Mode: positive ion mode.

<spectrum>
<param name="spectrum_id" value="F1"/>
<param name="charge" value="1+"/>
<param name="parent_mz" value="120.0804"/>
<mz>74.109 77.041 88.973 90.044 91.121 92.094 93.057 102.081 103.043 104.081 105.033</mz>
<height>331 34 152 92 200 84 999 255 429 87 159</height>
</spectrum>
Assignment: Ion formula probably C8H10N+. This scan alone may not settle the call. Elutes at 497 s.

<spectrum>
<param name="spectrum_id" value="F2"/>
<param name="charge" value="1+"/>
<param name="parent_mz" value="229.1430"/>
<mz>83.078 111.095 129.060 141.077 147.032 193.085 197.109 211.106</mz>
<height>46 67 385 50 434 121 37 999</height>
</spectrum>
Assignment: Ion formula probably C12H21O4+. This scan alone may not settle the call. Some main peaks are unassigned, so the spectrum may be mixed. Elutes at 497 s.

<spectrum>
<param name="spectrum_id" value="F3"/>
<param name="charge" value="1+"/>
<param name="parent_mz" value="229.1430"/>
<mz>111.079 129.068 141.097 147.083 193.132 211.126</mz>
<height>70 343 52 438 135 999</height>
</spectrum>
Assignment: Ion formula probably C12H21O4+. This scan alone may not settle the call. Some main peaks are unassigned, so the spectrum may be mixed. Elutes at 494 s.

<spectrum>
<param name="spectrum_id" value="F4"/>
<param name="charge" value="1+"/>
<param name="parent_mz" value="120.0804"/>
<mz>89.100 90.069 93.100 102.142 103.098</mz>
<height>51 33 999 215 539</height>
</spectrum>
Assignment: Ion formula probably C8H10N+. This scan alone may not settle the call. Some main peaks are unassigned, so the spectrum may be mixed. Elutes at 494 s.

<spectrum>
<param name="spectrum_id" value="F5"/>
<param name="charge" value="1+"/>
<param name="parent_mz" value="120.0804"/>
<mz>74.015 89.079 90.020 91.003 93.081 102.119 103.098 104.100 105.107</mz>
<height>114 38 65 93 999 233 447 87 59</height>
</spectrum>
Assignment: Ion formula probably C8H10N+. This scan alone may not settle the call. Some main peaks are unassigned, so the spectrum may be mixed. Elutes at 496 s.

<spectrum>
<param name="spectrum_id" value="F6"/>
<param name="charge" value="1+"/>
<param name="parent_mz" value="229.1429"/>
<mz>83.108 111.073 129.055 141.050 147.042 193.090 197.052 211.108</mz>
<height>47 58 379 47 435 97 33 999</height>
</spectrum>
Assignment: Ion formula probably C12H21O4+. This scan alone may not settle the call. Some main peaks are unassigned, so the spectrum may be mixed. Elutes at 496 s.

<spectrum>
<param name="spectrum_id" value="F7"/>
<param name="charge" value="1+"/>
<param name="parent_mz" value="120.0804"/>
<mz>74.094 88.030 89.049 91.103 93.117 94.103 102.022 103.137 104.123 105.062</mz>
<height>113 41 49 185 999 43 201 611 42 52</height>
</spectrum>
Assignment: Ion formula probably C8H10N+. This scan alone may not settle the call. Some main peaks are unassigned, so the spectrum may be mixed. Elutes at 495 s.

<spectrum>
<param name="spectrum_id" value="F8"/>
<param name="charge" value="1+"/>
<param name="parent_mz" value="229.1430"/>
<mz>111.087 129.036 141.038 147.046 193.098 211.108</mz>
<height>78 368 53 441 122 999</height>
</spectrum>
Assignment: Ion formula probably C12H21O4+. This scan alone may not settle the call. Some main peaks are unassigned, so the spectrum may be mixed. Elutes at 495 s.

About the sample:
Organism: Homo sapiens
MS platform: LTQ Orbitrap Velos (Thermo Scientific)
Run details: material: maternal plasma
Project: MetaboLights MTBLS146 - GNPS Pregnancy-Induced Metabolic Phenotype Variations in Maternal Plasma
